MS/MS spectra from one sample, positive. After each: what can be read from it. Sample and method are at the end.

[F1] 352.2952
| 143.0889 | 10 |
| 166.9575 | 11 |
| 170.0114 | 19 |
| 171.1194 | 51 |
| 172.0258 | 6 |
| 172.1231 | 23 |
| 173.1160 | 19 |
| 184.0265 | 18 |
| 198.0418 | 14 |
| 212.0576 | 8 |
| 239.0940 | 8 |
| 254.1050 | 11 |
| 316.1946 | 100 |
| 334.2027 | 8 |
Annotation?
The ion is C20H38N3O2+. This scan alone may not settle the call. Elutes at 303 s.

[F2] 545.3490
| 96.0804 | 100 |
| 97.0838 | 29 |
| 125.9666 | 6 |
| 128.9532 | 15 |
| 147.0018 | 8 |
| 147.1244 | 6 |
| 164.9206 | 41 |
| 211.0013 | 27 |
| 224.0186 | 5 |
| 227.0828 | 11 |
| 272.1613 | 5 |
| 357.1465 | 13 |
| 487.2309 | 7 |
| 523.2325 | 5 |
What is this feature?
Low-mass fragments fit 147.1244 C5H15N4O+, 96.0804 C6H10N+. Formula: undetermined. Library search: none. Elutes at 305 s.

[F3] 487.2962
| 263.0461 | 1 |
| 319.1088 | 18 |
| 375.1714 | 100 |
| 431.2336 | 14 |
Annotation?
[M+H]+ of C29H43O4P; best candidate, uncertain: CC(C)(C)c1cc2c(c(C(C)(C)C)c1)OP(=O)(O)Oc1c(cc(C(C)(C)C)cc1C(C)(C)C)C2. Class: Organic phosphoric acids and derivatives. Elutes at 309 s.
Annotated peaks: 431.2336 C25H36O4P+ loss of C4H8 | 375.1714 C21H28O4P+ | 319.1088 C17H20O4P+
Chance of each structure for C29H43O4P [M+H]+: CC(C)(C)c1cc2c(c(C(C)(C)C)c1)OP(=O)(O)Oc1c(cc(C(C)(C)C)cc1C(C)(C)C)C2, p=0.54 | CC(C)(C)c1ccc2c(C(C)(C)C)c1Cc1c(C(C)(C)C)ccc(c1C(C)(C)C)OP(=O)(O)O2, p=0.04 | COP1(=O)Oc2c(cc(C(C)(C)C)cc2C(C)(C)C)-c2cc(C(C)(C)C)cc(C(C)(C)C)c2O1, p=0.04 | CC(C)(C)c1cc2c(c(C(C)(C)C)c1)Cc1c(cc(C(C)(C)C)cc1C(C)(C)C)OP(=O)(O)O2, p=0.04 | none of these, p=0.34

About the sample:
Organism: Homo sapiens
Run details: method: LC-MS positive mode, Orbitrap Velos, CSH column; material: plasma; extract: modified Folch chloroform/methanol
Title: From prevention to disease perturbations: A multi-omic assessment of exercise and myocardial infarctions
